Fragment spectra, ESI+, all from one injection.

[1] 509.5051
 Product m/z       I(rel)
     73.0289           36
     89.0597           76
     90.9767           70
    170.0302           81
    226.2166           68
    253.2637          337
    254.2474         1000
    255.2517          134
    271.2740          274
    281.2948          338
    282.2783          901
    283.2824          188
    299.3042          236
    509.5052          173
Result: Likely N-[2-(tetradecanoylamino)ethyl]hexadecanamide, CCCCCCCCCCCCCCCC(=O)NCCNC(=O)CCCCCCCCCCCCC or a close isomer (C32H64N2O2, [M+H]+). (p = 0.78). Observed at 418 s.
Annotated peaks: 226.2166 C14H28NO+ | 253.2637 C16H33N2+ | 254.2474 C16H32NO+ | 271.2740 C16H35N2O+ | 281.2948 C18H37N2+ | 282.2783 C18H36NO+ | 299.3042 C18H39N2O+ | 509.5052 C32H65N2O2+ (precursor)
Possible structures for C32H64N2O2 [M+H]+ (probability): N-[2-(tetradecanoylamino)ethyl]hexadecanamide, CCCCCCCCCCCCCCCC(=O)NCCNC(=O)CCCCCCCCCCCCC (78%) | none of these (22%)

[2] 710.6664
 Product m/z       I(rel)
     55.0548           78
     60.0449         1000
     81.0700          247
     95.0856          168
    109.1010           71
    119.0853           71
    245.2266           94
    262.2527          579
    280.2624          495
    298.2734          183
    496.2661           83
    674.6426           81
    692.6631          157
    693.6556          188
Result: C44H88NO5+; most likely C44H87NO5 as [M+H]+. No structure assigned. (p = 0.84). Observed at 419 s.
Annotated peaks: 55.0548 C4H7+ | 60.0449 C2H6NO+ | 81.0700 C6H9+ | 95.0856 C7H11+ | 109.1010 C8H13+ | 119.0853 C9H11+ | 245.2266 C18H29+ | 262.2527 C18H32N+ | 280.2624 C18H34NO+ | 298.2734 C18H36NO2+ | 674.6426 C44H84NO3+

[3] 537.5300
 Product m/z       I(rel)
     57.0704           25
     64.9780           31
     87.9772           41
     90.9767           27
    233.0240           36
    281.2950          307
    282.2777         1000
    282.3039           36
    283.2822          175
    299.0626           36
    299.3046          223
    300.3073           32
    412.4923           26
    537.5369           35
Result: [M+H]+ of C34H68N2O2; a weak lead is N-[2-(hexadecanoylamino)ethyl]hexadecanamide, CCCCCCCCCCCCCCCC(=O)NCCNC(=O)CCCCCCCCCCCCCCC or something close to it. Class: Fatty Acyls. (p = 0.67). Observed at 419 s.
Annotated peaks: 281.2950 C18H37N2+ | 282.2777 C18H36NO+ | 299.3046 C18H39N2O+ | 537.5369 C34H69N2O2+ (precursor)
Possible structures for C34H68N2O2 [M+H]+ (probability): N-[2-(hexadecanoylamino)ethyl]hexadecanamide, CCCCCCCCCCCCCCCC(=O)NCCNC(=O)CCCCCCCCCCCCCCC (67%) | none of these (33%)

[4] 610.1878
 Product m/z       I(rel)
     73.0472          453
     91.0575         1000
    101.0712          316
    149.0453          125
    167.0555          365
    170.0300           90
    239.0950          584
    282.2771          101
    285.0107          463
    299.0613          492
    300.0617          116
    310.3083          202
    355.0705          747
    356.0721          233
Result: Reads as siloxane background ion. (p = 0.95). Observed at 420 s.

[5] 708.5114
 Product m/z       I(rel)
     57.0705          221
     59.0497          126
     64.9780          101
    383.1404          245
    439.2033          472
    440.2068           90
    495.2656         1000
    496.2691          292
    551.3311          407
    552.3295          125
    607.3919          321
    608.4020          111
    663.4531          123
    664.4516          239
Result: Tentative formulas, best first: C37H76NO7P2+ (score 0.12, explains 88%). Precursor loses C2H7N to 663.4531. Small ions: 59.0497 C3H7O+, 57.0705 C4H9+. Observed at 420 s.

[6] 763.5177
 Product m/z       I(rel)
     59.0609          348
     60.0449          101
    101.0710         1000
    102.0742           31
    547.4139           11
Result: Small ions: 101.0710 C4H9N2O+, 60.0449 C2H6NO+, 59.0609 C2H7N2+. Observed at 421 s.

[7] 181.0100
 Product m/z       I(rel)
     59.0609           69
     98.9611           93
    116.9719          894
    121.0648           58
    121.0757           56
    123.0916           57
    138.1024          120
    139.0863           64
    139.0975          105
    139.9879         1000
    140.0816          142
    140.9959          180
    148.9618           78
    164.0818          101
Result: No annotation. Observed at 422 s.

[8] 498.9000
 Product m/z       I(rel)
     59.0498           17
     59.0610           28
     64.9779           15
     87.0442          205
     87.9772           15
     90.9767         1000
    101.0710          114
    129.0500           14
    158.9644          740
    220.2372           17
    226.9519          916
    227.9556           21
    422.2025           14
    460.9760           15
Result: Reads as salt cluster ion (C7H3O10F6Na6+). (p = 0.96). Observed at 423 s.

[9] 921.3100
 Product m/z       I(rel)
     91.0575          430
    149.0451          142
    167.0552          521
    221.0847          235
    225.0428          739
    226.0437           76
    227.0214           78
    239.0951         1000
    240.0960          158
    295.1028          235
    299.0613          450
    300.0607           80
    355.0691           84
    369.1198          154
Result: Reads as siloxane background ion. (p = 0.95). Observed at 424 s.

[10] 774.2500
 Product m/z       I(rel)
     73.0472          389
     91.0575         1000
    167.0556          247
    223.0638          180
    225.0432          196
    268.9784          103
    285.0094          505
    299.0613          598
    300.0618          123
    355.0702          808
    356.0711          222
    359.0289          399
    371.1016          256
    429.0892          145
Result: Reads as siloxane background ion. (p = 0.95). Observed at 426 s.

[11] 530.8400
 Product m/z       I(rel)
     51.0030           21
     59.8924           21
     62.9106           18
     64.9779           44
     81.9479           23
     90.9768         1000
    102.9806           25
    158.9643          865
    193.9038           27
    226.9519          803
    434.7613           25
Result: Reads as salt cluster ion (C5H9O12Cl2Na7K+). (p = 0.85). Observed at 427 s.

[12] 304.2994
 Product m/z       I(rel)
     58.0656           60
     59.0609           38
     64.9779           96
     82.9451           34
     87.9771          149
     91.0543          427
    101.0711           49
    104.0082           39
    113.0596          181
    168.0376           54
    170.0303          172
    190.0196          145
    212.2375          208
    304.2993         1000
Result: [M]+ of C21H38N: Benzododecinium, CCCCCCCCCCCC[N+](C)(C)Cc1ccccc1, or an isomer much like it. Observed at 428 s.

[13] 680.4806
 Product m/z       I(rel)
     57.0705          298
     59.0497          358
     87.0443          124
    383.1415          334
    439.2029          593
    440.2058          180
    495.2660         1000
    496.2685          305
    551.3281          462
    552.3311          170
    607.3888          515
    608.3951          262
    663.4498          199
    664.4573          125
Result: [M+NH4]+ of C42H63O4P, probably Tris(2,4-di-tert-butylphenyl)phosphate, CC(C)(C)c1ccc(OP(=O)(Oc2ccc(C(C)(C)C)cc2C(C)(C)C)Oc2ccc(C(C)(C)C)cc2C(C)(C)C)c(C(C)(C)C)c1. Class: Organic phosphoric acids and derivatives. (p = 0.85). Observed at 429 s.
Annotated peaks: 57.0705 C4H9+ from *C(C)(C)C | 59.0497 C3H7O+ | 383.1415 C22H24O4P+ | 439.2029 C26H32O4P+ | 495.2660 C30H40O4P+ | 551.3281 C34H48O4P+ | 607.3888 C38H56O4P+ | 663.4498 C42H64O4P+
Possible structures for C42H63O4P [M+NH4]+ (probability): Tris(2,4-di-tert-butylphenyl)phosphate, CC(C)(C)c1ccc(OP(=O)(Oc2ccc(C(C)(C)C)cc2C(C)(C)C)Oc2ccc(C(C)(C)C)cc2C(C)(C)C)c(C(C)(C)C)c1 (85%) | none of these (15%)

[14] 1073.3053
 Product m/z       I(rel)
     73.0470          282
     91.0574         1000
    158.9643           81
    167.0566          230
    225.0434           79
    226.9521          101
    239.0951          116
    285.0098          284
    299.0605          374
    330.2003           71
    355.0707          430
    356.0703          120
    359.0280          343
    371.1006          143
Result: Reads as siloxane background ion. (p = 0.95). Observed at 430 s.

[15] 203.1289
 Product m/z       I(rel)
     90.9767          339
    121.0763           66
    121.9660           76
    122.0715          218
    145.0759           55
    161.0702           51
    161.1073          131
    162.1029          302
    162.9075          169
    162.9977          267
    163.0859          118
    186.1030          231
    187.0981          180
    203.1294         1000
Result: Composition C11H15N4+; not identified further. This ion alone may not settle the call. (p = 0.94). Observed at 430 s.
Annotated peaks: 121.0763 C7H9N2+ | 122.0715 C6H8N3+ | 145.0759 C9H9N2+ | 161.1073 C10H13N2+ | 162.1029 C9H12N3+ | 186.1030 C11H12N3+ | 187.0981 C10H11N4+ | 203.1294 C11H15N4+ (precursor)

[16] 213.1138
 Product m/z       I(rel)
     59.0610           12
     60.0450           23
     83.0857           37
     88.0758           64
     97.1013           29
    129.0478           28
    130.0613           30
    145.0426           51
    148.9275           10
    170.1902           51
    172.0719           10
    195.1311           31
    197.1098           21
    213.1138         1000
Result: Ion formula probably C12H13N4+. This ion alone may not settle the call. Observed at 430 s.

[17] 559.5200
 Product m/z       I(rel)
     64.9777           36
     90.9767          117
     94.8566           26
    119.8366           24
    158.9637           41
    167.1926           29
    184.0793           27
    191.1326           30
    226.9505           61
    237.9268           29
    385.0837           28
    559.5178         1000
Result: Composition C34H68N2NaO2+; not identified further. This ion alone may not settle the call. Observed at 431 s.

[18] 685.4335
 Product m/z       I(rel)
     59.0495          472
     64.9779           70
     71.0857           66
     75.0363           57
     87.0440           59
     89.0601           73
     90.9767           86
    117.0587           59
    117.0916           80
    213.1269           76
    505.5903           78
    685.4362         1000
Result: [M+Na]+ of C42H63O4P, probably Tris(2,4-di-tert-butylphenyl)phosphate, CC(C)(C)c1ccc(OP(=O)(Oc2ccc(C(C)(C)C)cc2C(C)(C)C)Oc2ccc(C(C)(C)C)cc2C(C)(C)C)c(C(C)(C)C)c1. Class: Organic phosphoric acids and derivatives. This ion alone may not settle the call. (p = 0.75). Observed at 432 s.
Annotated peaks: 59.0495 C3H7O+ | 71.0857 C5H11+ | 685.4362 C42H63NaO4P+ (precursor)

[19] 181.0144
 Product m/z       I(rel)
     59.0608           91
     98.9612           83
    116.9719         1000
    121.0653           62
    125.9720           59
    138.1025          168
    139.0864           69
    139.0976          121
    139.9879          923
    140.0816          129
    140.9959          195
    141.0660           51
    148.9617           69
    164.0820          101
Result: Reads as nickel adduct ion (NiC6H9N3+). (p = 0.54). Observed at 433 s.

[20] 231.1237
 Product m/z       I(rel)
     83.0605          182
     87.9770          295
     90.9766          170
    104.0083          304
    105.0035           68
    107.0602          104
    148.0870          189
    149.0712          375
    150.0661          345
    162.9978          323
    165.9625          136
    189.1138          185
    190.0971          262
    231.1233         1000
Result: Ion formula probably C12H15N4O+. This spectrum alone may not be enough to confirm it. (p = 0.75). Observed at 436 s.
Annotated peaks: 83.0605 C4H7N2+ | 107.0602 C6H7N2+ | 148.0870 C8H10N3+ | 149.0712 C8H9N2O+ | 150.0661 C7H8N3O+ | 189.1138 C10H13N4+ | 190.0971 C10H12N3O+ | 231.1233 C12H15N4O+ (precursor)

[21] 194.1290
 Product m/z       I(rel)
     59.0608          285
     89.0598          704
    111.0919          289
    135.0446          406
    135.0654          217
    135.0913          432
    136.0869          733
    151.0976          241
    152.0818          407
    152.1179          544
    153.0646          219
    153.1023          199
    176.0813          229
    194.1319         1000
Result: Precursor loses C2H2O to 152.1179, C3H6 to 152.0818. Small ions: 111.0919 C6H11N2+, 59.0608 C2H7N2+. Observed at 436 s.

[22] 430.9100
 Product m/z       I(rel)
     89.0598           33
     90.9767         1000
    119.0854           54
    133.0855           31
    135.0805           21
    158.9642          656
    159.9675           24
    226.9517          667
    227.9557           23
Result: Reads as inorganic or metal-containing ion. (p = 0.80). Observed at 437 s.

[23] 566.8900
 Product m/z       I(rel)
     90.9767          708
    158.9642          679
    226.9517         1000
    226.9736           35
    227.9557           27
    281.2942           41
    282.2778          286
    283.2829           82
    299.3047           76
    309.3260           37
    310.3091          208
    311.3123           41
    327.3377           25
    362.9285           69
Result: Reads as salt cluster ion (C8O8F12Na5+). (p = 0.82). Observed at 437 s.

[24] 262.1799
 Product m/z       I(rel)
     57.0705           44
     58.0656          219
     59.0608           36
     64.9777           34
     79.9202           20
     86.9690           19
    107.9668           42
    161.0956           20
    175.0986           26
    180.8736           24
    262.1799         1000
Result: Composition C16H24NO2+; not identified further. This scan alone may not settle the call. (p = 0.97). Observed at 439 s.
Annotated peaks: 57.0705 C4H9+ | 58.0656 C3H8N+ | 161.0956 C11H13O+ | 262.1799 C16H24NO2+ (precursor)

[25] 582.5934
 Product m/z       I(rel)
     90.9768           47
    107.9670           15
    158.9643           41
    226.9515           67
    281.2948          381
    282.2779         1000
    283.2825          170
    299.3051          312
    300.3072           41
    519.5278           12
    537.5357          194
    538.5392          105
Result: [M+NH4]+ of C36H72N2O2; a weak lead is N-[2-(hexadecanoylamino)ethyl]octadecanamide, CCCCCCCCCCCCCCCCCC(=O)NCCNC(=O)CCCCCCCCCCCCCCC or something close to it. (p = 0.51). Observed at 439 s.
Annotated peaks: 281.2948 C18H37N2+ | 282.2779 C18H36NO+ | 299.3051 C18H39N2O+ | 537.5357 C34H69N2O2+
Possible structures for C36H72N2O2 [M+NH4]+ (probability): N-[2-(hexadecanoylamino)ethyl]octadecanamide, CCCCCCCCCCCCCCCCCC(=O)NCCNC(=O)CCCCCCCCCCCCCCC (42%) | none of these (58%)

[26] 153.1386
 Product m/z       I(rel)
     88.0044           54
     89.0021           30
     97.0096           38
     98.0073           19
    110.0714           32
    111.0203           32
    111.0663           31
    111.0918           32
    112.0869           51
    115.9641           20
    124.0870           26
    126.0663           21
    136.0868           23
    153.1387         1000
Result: Ion formula probably C9H17N2+. This scan alone may not settle the call. Observed at 440 s.

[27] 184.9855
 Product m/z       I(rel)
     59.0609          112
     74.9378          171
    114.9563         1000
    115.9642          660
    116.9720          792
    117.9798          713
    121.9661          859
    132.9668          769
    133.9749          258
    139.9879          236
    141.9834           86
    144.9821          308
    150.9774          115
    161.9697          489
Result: Reads as inorganic or metal-containing ion. (p = 0.80). Observed at 441 s.

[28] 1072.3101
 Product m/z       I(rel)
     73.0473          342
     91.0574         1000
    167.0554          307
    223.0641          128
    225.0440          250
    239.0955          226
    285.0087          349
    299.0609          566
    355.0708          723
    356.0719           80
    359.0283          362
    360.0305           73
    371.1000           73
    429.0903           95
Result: Reads as siloxane background ion. (p = 0.95). Observed at 444 s.

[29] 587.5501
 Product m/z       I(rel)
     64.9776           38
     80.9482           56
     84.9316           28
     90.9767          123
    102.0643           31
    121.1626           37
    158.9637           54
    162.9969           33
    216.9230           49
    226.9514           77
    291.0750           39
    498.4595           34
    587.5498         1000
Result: Ion formula probably C36H72N2NaO2+. This ion alone may not settle the call. Observed at 444 s.

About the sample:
Sample origin: Homo sapiens
Acquired on: Q Exactive
Study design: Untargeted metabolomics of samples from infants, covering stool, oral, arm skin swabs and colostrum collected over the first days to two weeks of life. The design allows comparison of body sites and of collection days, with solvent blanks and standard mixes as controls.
Sample metadata: run type: standard; extract: ethanol-water (9:1); method: C18 reverse phase, positive ESI, Q Exactive
Keywords: SEED, untargeted metabolomics, fecal
